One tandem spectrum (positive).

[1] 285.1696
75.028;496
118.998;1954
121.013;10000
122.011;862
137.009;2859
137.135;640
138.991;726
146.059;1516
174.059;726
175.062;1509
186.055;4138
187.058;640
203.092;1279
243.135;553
Likely metal adduct ion. Estimated probability 0.51. Retention time: 427 s.

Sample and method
Instrument: impact
Run type: standard
Setting: static 24-well plate, 37 C
Time: 72 h
Project: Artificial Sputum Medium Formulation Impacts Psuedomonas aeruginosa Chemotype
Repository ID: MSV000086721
